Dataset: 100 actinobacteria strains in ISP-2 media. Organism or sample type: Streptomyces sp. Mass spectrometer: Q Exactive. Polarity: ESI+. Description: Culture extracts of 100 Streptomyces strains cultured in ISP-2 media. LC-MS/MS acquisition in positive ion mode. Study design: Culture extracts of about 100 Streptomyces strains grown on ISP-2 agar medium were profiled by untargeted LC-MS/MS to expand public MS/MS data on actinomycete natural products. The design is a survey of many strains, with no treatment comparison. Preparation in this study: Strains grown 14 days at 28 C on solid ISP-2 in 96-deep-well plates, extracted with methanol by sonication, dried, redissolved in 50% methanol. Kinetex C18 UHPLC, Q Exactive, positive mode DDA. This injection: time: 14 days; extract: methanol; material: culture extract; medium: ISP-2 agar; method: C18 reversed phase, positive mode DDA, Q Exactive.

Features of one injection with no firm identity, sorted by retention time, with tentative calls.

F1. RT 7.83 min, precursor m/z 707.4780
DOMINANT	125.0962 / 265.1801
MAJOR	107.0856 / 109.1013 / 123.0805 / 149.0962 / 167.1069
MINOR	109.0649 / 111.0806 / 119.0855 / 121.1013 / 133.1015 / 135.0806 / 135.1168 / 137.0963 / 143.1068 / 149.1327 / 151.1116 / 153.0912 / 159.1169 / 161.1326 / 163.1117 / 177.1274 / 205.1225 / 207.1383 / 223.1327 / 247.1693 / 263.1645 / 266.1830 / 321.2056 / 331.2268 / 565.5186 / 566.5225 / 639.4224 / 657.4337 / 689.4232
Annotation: Ion formula C40H67O10+; adduct and structure open. Confidence 1.00.
Peaks:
657.4337 = C39H61O8+ loss of CH6O2
331.2268 = C21H31O3+
321.2056 = C19H29O4+
265.1801 = C16H25O3+
263.1645 = C16H23O3+
247.1693 = C16H23O2+
223.1327 = C13H19O3+
207.1383 = C13H19O2+
205.1225 = C13H17O2+
177.1274 = C12H17O+
167.1069 = C10H15O2+
163.1117 = C11H15O+
161.1326 = C12H17+
159.1169 = C12H15+
153.0912 = C9H13O2+
151.1116 = C10H15O+
149.1327 = C11H17+
149.0962 = C10H13O+
143.1068 = C8H15O2+
137.0963 = C9H13O+
135.1168 = C10H15+
135.0806 = C9H11O+
133.1015 = C10H13+
125.0962 = C8H13O+
123.0805 = C8H11O+
121.1013 = C9H13+
119.0855 = C9H11+
111.0806 = C7H11O+
109.1013 = C8H13+
109.0649 = C7H9O+
107.0856 = C8H11+
Possible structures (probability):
Nigericin, COC1CC(CC2CCC(C)C(C(C)C(=O)O)O2)OC2(OC(C)(C3CCC(C)(C4OC(C5OC(O)(CO)C(C)CC5C)CC4C)O3)CC2C)C1C as [M+H-H2O]+ 0.20
COC1CC(CC2CCC(C)C(C(C)C(=O)O)O2)OC2(OC(C)(C3CCC(C)(C4OC(C5OC(C=O)C(C)CC5C)CC4C)O3)CC2C)C1C as [M+H]+ 0.08
Abierixin, COC1CC(CC(O)CCC(C)C=C(C)C(=O)O)OC2(OC(C)(C3CCC(C)(C4OC(C5OC(O)(CO)C(C)CC5C)CC4C)O3)CC2C)C1C as [M+H-H2O]+ 0.06
none of these 0.66

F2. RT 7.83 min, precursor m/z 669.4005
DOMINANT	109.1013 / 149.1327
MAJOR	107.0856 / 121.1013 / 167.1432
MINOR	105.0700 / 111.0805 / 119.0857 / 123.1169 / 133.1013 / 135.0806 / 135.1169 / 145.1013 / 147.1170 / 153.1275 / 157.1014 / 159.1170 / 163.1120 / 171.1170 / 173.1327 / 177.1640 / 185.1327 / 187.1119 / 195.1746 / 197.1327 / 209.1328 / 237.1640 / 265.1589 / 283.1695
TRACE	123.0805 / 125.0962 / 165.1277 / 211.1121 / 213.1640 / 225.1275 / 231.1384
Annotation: Ion formula probably C39H57O9+. Confidence 0.72.
Peaks:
283.1695 = C19H23O2+
265.1589 = C19H21O+
237.1640 = C18H21+
231.1384 = C15H19O2+
225.1275 = C16H17O+
213.1640 = C16H21+
211.1121 = C15H15O+
209.1328 = C16H17+
197.1327 = C15H17+
195.1746 = C13H23O+
187.1119 = C13H15O+
185.1327 = C14H17+
177.1640 = C13H21+
173.1327 = C13H17+
171.1170 = C13H15+
167.1432 = C11H19O+
165.1277 = C11H17O+
163.1120 = C11H15O+
159.1170 = C12H15+
157.1014 = C12H13+
153.1275 = C10H17O+
149.1327 = C11H17+
147.1170 = C11H15+
145.1013 = C11H13+
135.1169 = C10H15+
135.0806 = C9H11O+
133.1013 = C10H13+
125.0962 = C8H13O+
123.1169 = C9H15+
123.0805 = C8H11O+
121.1013 = C9H13+
119.0857 = C9H11+
111.0805 = C7H11O+
109.1013 = C8H13+
107.0856 = C8H11+
105.0700 = C8H9+

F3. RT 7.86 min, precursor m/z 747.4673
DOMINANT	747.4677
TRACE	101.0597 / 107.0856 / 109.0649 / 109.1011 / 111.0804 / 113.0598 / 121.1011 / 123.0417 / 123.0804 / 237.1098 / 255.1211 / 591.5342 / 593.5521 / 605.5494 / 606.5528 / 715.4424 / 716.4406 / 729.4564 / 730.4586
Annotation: [M+Na]+ of C40H68O11; a weak lead is Nigericin, COC1CC(CC2CCC(C)C(C(C)C(=O)O)O2)OC2(OC(C)(C3CCC(C)(C4OC(C5OC(O)(CO)C(C)CC5C)CC4C)O3)CC2C)C1C or something close to it. Confidence 0.61.
Peaks:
747.4677 = C40H68NaO11+ (precursor)
729.4564 = C40H66NaO10+ loss of H2O
715.4424 = C39H64NaO10+ loss of CH4O
255.1211 = C11H20NaO5+
237.1098 = C11H18NaO4+
123.0804 = C8H11O+
123.0417 = C5H8NaO2+
121.1011 = C9H13+
113.0598 = C6H9O2+
111.0804 = C7H11O+
109.1011 = C8H13+
109.0649 = C7H9O+
107.0856 = C8H11+
101.0597 = C5H9O2+
Possible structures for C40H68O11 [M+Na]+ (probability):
Nigericin, COC1CC(CC2CCC(C)C(C(C)C(=O)O)O2)OC2(OC(C)(C3CCC(C)(C4OC(C5OC(O)(CO)C(C)CC5C)CC4C)O3)CC2C)C1C 0.40
Abierixin, COC1CC(CC(O)CCC(C)C=C(C)C(=O)O)OC2(OC(C)(C3CCC(C)(C4OC(C5OC(O)(CO)C(C)CC5C)CC4C)O3)CC2C)C1C 0.08
none of these 0.52

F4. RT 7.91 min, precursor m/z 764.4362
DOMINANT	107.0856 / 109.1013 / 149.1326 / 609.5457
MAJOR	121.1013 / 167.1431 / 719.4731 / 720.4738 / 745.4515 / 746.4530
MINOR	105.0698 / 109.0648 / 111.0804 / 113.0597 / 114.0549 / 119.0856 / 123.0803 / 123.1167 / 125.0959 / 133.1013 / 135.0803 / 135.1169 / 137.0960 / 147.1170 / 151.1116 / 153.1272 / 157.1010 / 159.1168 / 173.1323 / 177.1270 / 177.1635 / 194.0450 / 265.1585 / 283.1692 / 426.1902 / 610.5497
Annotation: Small ions: 173.1323 C13H17+, 159.1168 C12H15+, 157.1010 C12H13+, 149.1326 C11H17+, 147.1170 C11H15+, 135.1169 C10H15+, 133.1013 C10H13+, 123.1167 C9H15+, 121.1013 C9H13+, 119.0856 C9H11+, 114.0549 C5H8NO2+, 109.1013 C8H13+, 107.0856 C8H11+, 105.0698 C8H9+.

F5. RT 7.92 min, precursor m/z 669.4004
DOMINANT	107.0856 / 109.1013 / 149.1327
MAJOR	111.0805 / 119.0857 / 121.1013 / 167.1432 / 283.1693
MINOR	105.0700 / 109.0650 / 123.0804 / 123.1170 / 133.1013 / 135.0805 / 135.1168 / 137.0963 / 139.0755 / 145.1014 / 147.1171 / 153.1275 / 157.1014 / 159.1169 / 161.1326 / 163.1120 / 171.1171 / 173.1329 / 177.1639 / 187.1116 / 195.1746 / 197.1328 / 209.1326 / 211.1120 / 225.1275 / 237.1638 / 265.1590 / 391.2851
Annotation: Ion formula probably C39H57O9+. Confidence 0.72.
Peaks:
391.2851 = C24H39O4+
283.1693 = C19H23O2+
265.1590 = C19H21O+
237.1638 = C18H21+
225.1275 = C16H17O+
211.1120 = C15H15O+
209.1326 = C16H17+
197.1328 = C15H17+
195.1746 = C13H23O+
187.1116 = C13H15O+
177.1639 = C13H21+
173.1329 = C13H17+
171.1171 = C13H15+
167.1432 = C11H19O+
163.1120 = C11H15O+
161.1326 = C12H17+
159.1169 = C12H15+
157.1014 = C12H13+
153.1275 = C10H17O+
149.1327 = C11H17+
147.1171 = C11H15+
145.1014 = C11H13+
139.0755 = C8H11O2+
137.0963 = C9H13O+
135.1168 = C10H15+
135.0805 = C9H11O+
133.1013 = C10H13+
123.1170 = C9H15+
123.0804 = C8H11O+
121.1013 = C9H13+
119.0857 = C9H11+
111.0805 = C7H11O+
109.1013 = C8H13+
109.0650 = C7H9O+
107.0856 = C8H11+
105.0700 = C8H9+

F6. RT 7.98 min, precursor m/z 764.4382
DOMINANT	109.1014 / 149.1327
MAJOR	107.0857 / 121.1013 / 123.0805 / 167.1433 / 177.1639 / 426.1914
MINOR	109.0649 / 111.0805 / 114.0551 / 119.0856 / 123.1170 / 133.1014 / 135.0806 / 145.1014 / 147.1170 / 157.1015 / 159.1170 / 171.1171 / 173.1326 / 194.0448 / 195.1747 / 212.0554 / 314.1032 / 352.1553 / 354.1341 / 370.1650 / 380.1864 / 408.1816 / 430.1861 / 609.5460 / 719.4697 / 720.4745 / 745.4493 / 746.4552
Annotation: Small ions: 173.1326 C13H17+, 171.1171 C13H15+, 159.1170 C12H15+, 157.1015 C12H13+, 149.1327 C11H17+, 147.1170 C11H15+, 145.1014 C11H13+, 135.0806 C9H11O+, 133.1014 C10H13+, 123.1170 C9H15+, 121.1013 C9H13+, 119.0856 C9H11+, 114.0551 C5H8NO2+, 109.1014 C8H13+, 107.0857 C8H11+.

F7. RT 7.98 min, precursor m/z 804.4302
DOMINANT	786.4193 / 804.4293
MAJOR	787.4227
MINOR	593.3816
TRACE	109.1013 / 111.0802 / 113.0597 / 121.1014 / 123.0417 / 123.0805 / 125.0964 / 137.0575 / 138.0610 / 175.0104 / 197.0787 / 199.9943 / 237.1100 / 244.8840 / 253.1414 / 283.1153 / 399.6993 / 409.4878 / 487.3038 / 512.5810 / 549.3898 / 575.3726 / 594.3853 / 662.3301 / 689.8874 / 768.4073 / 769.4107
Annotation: Ion C44H63NNaO11+, likely [M+Na]+ of C44H63NO11; structure open. This scan alone may not settle the call. Confidence 0.75.
Peaks:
804.4293 = C44H63NNaO11+ (precursor)
786.4193 = C44H61NNaO10+ loss of H2O

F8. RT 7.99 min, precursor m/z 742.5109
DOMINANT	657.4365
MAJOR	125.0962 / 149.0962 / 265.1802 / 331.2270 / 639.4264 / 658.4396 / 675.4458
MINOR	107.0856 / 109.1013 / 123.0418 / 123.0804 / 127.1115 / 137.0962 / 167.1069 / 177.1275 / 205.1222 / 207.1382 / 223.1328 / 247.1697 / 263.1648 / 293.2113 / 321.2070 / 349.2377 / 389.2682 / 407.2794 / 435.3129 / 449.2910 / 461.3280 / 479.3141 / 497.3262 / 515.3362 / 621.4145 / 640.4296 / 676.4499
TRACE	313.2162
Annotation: [M+NH4]+ of C40H68O11; best candidate, uncertain: Nigericin, COC1CC(CC2CCC(C)C(C(C)C(=O)O)O2)OC2(OC(C)(C3CCC(C)(C4OC(C5OC(O)(CO)C(C)CC5C)CC4C)O3)CC2C)C1C. Confidence 0.52.
Peaks:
675.4458 = C39H63O9+ loss of CH9NO2
657.4365 = C39H61O8+ loss of CH11NO3
639.4264 = C39H59O7+ loss of CH13NO4
461.3280 = C28H45O5+
449.2910 = C26H41O6+
435.3129 = C26H43O5+
407.2794 = C24H39O5+
389.2682 = C24H37O4+
349.2377 = C21H33O4+
331.2270 = C21H31O3+
321.2070 = C19H29O4+
313.2162 = C21H29O2+
293.2113 = C18H29O3+
265.1802 = C16H25O3+
263.1648 = C16H23O3+
247.1697 = C16H23O2+
223.1328 = C13H19O3+
207.1382 = C13H19O2+
205.1222 = C13H17O2+
177.1275 = C12H17O+
167.1069 = C10H15O2+
149.0962 = C10H13O+
137.0962 = C9H13O+
127.1115 = C8H15O+
125.0962 = C8H13O+
123.0804 = C8H11O+
109.1013 = C8H13+
107.0856 = C8H11+
Possible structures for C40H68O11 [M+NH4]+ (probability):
Nigericin, COC1CC(CC2CCC(C)C(C(C)C(=O)O)O2)OC2(OC(C)(C3CCC(C)(C4OC(C5OC(O)(CO)C(C)CC5C)CC4C)O3)CC2C)C1C 0.52
Abierixin, COC1CC(CC(O)CCC(C)C=C(C)C(=O)O)OC2(OC(C)(C3CCC(C)(C4OC(C5OC(O)(CO)C(C)CC5C)CC4C)O3)CC2C)C1C 0.14
none of these 0.34

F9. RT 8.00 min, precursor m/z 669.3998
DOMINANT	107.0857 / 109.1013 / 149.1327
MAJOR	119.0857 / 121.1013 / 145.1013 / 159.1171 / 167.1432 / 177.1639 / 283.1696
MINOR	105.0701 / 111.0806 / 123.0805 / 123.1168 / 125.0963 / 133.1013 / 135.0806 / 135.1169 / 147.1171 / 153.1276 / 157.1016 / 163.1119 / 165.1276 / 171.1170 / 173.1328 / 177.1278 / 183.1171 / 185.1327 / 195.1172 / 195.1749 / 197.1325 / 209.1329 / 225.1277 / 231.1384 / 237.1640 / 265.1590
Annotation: Ion formula probably C39H57O9+. Confidence 0.72.
Peaks:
283.1696 = C19H23O2+
265.1590 = C19H21O+
237.1640 = C18H21+
231.1384 = C15H19O2+
225.1277 = C16H17O+
209.1329 = C16H17+
197.1325 = C15H17+
195.1749 = C13H23O+
195.1172 = C15H15+
185.1327 = C14H17+
183.1171 = C14H15+
177.1639 = C13H21+
177.1278 = C12H17O+
173.1328 = C13H17+
171.1170 = C13H15+
167.1432 = C11H19O+
165.1276 = C11H17O+
163.1119 = C11H15O+
159.1171 = C12H15+
157.1016 = C12H13+
153.1276 = C10H17O+
149.1327 = C11H17+
147.1171 = C11H15+
145.1013 = C11H13+
135.1169 = C10H15+
135.0806 = C9H11O+
133.1013 = C10H13+
125.0963 = C8H13O+
123.1168 = C9H15+
123.0805 = C8H11O+
121.1013 = C9H13+
119.0857 = C9H11+
111.0806 = C7H11O+
109.1013 = C8H13+
107.0857 = C8H11+
105.0701 = C8H9+

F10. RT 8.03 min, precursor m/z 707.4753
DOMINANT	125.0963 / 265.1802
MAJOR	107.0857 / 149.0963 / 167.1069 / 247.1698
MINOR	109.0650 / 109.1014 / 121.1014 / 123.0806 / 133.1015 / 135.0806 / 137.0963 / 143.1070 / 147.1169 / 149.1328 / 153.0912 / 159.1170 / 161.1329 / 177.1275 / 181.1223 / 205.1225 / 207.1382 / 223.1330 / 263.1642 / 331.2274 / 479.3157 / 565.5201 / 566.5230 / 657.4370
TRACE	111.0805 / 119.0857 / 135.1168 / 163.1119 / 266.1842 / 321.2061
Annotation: Ion formula C40H67O10+; adduct and structure open. Confidence 1.00.
Peaks:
657.4370 = C39H61O8+ loss of CH6O2
331.2274 = C21H31O3+
321.2061 = C19H29O4+
265.1802 = C16H25O3+
263.1642 = C16H23O3+
247.1698 = C16H23O2+
223.1330 = C13H19O3+
207.1382 = C13H19O2+
205.1225 = C13H17O2+
181.1223 = C11H17O2+
177.1275 = C12H17O+
167.1069 = C10H15O2+
163.1119 = C11H15O+
161.1329 = C12H17+
159.1170 = C12H15+
153.0912 = C9H13O2+
149.1328 = C11H17+
149.0963 = C10H13O+
147.1169 = C11H15+
143.1070 = C8H15O2+
137.0963 = C9H13O+
135.1168 = C10H15+
135.0806 = C9H11O+
133.1015 = C10H13+
125.0963 = C8H13O+
123.0806 = C8H11O+
121.1014 = C9H13+
119.0857 = C9H11+
111.0805 = C7H11O+
109.1014 = C8H13+
109.0650 = C7H9O+
107.0857 = C8H11+
Possible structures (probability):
Nigericin, COC1CC(CC2CCC(C)C(C(C)C(=O)O)O2)OC2(OC(C)(C3CCC(C)(C4OC(C5OC(O)(CO)C(C)CC5C)CC4C)O3)CC2C)C1C as [M+H-H2O]+ 0.20
COC1CC(CC2CCC(C)C(C(C)C(=O)O)O2)OC2(OC(C)(C3CCC(C)(C4OC(C5OC(C=O)C(C)CC5C)CC4C)O3)CC2C)C1C as [M+H]+ 0.08
Abierixin, COC1CC(CC(O)CCC(C)C=C(C)C(=O)O)OC2(OC(C)(C3CCC(C)(C4OC(C5OC(O)(CO)C(C)CC5C)CC4C)O3)CC2C)C1C as [M+H-H2O]+ 0.06
none of these 0.66

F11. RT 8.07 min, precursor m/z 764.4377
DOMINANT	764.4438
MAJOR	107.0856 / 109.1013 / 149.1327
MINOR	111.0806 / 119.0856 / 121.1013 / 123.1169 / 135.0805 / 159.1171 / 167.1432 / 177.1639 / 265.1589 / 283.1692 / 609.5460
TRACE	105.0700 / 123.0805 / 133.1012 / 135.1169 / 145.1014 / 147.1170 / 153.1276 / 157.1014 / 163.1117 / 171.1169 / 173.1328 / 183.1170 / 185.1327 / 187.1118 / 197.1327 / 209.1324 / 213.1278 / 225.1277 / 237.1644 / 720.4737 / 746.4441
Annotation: Small ions: 173.1328 C13H17+, 171.1169 C13H15+, 159.1171 C12H15+, 157.1014 C12H13+, 153.1276 C10H17O+, 149.1327 C11H17+, 147.1170 C11H15+, 145.1014 C11H13+, 135.1169 C10H15+, 133.1012 C10H13+, 123.1169 C9H15+, 121.1013 C9H13+, 119.0856 C9H11+, 109.1013 C8H13+, 107.0856 C8H11+, 105.0700 C8H9+.

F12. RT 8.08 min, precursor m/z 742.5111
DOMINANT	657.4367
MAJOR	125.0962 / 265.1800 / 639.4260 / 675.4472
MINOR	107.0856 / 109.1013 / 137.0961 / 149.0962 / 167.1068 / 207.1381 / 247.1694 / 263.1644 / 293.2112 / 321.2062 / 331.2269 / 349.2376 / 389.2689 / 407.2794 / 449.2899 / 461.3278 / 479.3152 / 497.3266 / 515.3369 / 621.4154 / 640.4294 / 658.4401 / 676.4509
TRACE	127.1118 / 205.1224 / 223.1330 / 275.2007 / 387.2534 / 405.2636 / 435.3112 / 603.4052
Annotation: [M+NH4]+ of C40H68O11; best candidate, uncertain: Nigericin, COC1CC(CC2CCC(C)C(C(C)C(=O)O)O2)OC2(OC(C)(C3CCC(C)(C4OC(C5OC(O)(CO)C(C)CC5C)CC4C)O3)CC2C)C1C. Confidence 0.53.
Peaks:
675.4472 = C39H63O9+ loss of CH9NO2
657.4367 = C39H61O8+ loss of CH11NO3
639.4260 = C39H59O7+ loss of CH13NO4
461.3278 = C28H45O5+
449.2899 = C26H41O6+
435.3112 = C26H43O5+
407.2794 = C24H39O5+
405.2636 = C24H37O5+
389.2689 = C24H37O4+
387.2534 = C24H35O4+
349.2376 = C21H33O4+
331.2269 = C21H31O3+
321.2062 = C19H29O4+
293.2112 = C18H29O3+
275.2007 = C18H27O2+
265.1800 = C16H25O3+
263.1644 = C16H23O3+
247.1694 = C16H23O2+
223.1330 = C13H19O3+
207.1381 = C13H19O2+
205.1224 = C13H17O2+
167.1068 = C10H15O2+
149.0962 = C10H13O+
137.0961 = C9H13O+
127.1118 = C8H15O+
125.0962 = C8H13O+
109.1013 = C8H13+
107.0856 = C8H11+
Possible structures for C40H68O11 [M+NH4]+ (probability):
Nigericin, COC1CC(CC2CCC(C)C(C(C)C(=O)O)O2)OC2(OC(C)(C3CCC(C)(C4OC(C5OC(O)(CO)C(C)CC5C)CC4C)O3)CC2C)C1C 0.53
Abierixin, COC1CC(CC(O)CCC(C)C=C(C)C(=O)O)OC2(OC(C)(C3CCC(C)(C4OC(C5OC(O)(CO)C(C)CC5C)CC4C)O3)CC2C)C1C 0.14
none of these 0.33

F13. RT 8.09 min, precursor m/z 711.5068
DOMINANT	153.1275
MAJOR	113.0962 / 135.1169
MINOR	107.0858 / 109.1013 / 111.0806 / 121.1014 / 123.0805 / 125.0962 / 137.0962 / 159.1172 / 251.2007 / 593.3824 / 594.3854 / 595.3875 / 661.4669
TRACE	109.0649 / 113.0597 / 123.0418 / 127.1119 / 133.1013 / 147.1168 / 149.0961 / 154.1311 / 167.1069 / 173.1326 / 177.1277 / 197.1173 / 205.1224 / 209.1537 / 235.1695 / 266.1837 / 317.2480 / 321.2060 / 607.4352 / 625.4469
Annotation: Small ions: 173.1326 C13H17+, 159.1172 C12H15+, 147.1168 C11H15+, 135.1169 C10H15+, 133.1013 C10H13+, 121.1014 C9H13+, 111.0806 C7H11O+, 109.1013 C8H13+, 107.0858 C8H11+. Candidate ion formulas, none certain: C40H71O10+ 0.12.

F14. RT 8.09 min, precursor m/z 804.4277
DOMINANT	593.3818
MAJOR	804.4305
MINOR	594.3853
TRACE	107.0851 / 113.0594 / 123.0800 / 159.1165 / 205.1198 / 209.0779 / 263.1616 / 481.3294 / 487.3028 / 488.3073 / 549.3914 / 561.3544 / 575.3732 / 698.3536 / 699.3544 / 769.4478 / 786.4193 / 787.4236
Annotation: Ion C44H63NNaO11+, likely [M+Na]+ of C44H63NO11; structure open. Confidence 0.85.
Peaks:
804.4305 = C44H63NNaO11+ (precursor)
786.4193 = C44H61NNaO10+ loss of H2O
487.3028 = C27H44NaO6+

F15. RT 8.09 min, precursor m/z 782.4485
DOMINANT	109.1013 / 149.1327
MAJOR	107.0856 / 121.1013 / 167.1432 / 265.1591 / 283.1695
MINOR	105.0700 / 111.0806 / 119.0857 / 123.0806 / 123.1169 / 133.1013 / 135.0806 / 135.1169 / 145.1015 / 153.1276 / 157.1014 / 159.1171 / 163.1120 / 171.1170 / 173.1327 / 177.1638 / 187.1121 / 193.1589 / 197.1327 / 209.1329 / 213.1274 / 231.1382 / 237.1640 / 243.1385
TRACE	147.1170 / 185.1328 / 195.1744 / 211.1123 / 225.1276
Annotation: Ion formula probably C44H64NO11+. This ion alone may not settle the call. Confidence 0.89.
Peaks:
283.1695 = C19H23O2+
265.1591 = C19H21O+
243.1385 = C16H19O2+
237.1640 = C18H21+
231.1382 = C15H19O2+
225.1276 = C16H17O+
213.1274 = C15H17O+
211.1123 = C15H15O+
209.1329 = C16H17+
197.1327 = C15H17+
195.1744 = C13H23O+
193.1589 = C13H21O+
187.1121 = C13H15O+
185.1328 = C14H17+
177.1638 = C13H21+
173.1327 = C13H17+
171.1170 = C13H15+
167.1432 = C11H19O+
163.1120 = C11H15O+
159.1171 = C12H15+
157.1014 = C12H13+
153.1276 = C10H17O+
149.1327 = C11H17+
147.1170 = C11H15+
145.1015 = C11H13+
135.1169 = C10H15+
135.0806 = C9H11O+
133.1013 = C10H13+
123.1169 = C9H15+
123.0806 = C8H11O+
121.1013 = C9H13+
119.0857 = C9H11+
111.0806 = C7H11O+
109.1013 = C8H13+
107.0856 = C8H11+
105.0700 = C8H9+

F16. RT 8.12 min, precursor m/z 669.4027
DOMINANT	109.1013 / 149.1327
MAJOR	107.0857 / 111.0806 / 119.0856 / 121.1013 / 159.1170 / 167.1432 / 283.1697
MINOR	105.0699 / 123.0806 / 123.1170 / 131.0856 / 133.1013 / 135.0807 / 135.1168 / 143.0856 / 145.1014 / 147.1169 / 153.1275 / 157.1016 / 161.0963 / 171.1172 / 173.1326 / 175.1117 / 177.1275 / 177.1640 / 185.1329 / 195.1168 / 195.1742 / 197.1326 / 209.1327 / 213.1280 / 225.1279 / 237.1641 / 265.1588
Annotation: Ion formula probably C39H57O9+. Confidence 0.72.
Peaks:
283.1697 = C19H23O2+
265.1588 = C19H21O+
237.1641 = C18H21+
225.1279 = C16H17O+
213.1280 = C15H17O+
209.1327 = C16H17+
197.1326 = C15H17+
195.1742 = C13H23O+
195.1168 = C15H15+
185.1329 = C14H17+
177.1640 = C13H21+
177.1275 = C12H17O+
175.1117 = C12H15O+
173.1326 = C13H17+
171.1172 = C13H15+
167.1432 = C11H19O+
161.0963 = C11H13O+
159.1170 = C12H15+
157.1016 = C12H13+
153.1275 = C10H17O+
149.1327 = C11H17+
147.1169 = C11H15+
145.1014 = C11H13+
143.0856 = C11H11+
135.1168 = C10H15+
135.0807 = C9H11O+
133.1013 = C10H13+
131.0856 = C10H11+
123.1170 = C9H15+
123.0806 = C8H11O+
121.1013 = C9H13+
119.0856 = C9H11+
111.0806 = C7H11O+
109.1013 = C8H13+
107.0857 = C8H11+
105.0699 = C8H9+
